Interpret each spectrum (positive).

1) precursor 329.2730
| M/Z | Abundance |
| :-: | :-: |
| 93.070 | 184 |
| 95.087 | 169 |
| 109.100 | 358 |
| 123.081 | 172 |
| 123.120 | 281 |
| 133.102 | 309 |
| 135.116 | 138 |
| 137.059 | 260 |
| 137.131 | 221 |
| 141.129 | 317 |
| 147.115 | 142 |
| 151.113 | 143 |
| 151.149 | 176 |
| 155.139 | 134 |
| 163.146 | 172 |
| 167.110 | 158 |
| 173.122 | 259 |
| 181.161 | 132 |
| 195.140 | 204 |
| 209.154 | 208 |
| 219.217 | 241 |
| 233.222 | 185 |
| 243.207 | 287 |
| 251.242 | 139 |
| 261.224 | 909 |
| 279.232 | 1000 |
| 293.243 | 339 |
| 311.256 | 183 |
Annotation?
Small ions: 151.149 C11H19+, 95.087 C7H11+, 93.070 C7H9+. RT = 12.0 min

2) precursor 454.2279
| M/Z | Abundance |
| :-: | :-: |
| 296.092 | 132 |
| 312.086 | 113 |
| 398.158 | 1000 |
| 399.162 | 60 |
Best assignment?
Tentative composition C26H32NO6+. RT = 12.1 min.
Assigned peaks: 296.092 = C17H14NO4+; 312.086 = C17H14NO5+; 398.158 = C22H24NO6+ loss of C4H8

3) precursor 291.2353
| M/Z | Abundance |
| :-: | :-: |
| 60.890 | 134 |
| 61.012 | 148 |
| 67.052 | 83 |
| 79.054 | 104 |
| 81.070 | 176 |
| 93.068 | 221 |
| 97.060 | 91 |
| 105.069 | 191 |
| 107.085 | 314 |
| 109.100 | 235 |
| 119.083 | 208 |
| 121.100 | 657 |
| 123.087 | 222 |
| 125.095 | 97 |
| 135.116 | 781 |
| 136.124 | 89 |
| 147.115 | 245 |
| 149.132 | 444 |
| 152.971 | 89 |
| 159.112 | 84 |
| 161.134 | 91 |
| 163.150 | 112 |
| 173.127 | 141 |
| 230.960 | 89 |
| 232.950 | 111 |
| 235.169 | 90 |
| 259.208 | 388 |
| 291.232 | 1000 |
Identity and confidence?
Tentative composition C19H31O2+. RT = 12.0 min.
Assigned peaks: 79.054 = C6H7+; 81.070 = C6H9+; 105.069 = C8H9+; 107.085 = C8H11+; 121.100 = C9H13+; 135.116 = C10H15+; 149.132 = C11H17+; 161.134 = C12H17+; 235.169 = C15H23O2+ loss of C4H8; 259.208 = C18H27O+ loss of CH4O; 291.232 = C19H31O2+ precursor

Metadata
Acquired on: Maxis II HD Bruker q-TOF
Method: filtering window 1 Da
Material: NIH natural products library plate 15
Data set: Filtering window from 0.5 to 10 Da - NIH natural products plate 15
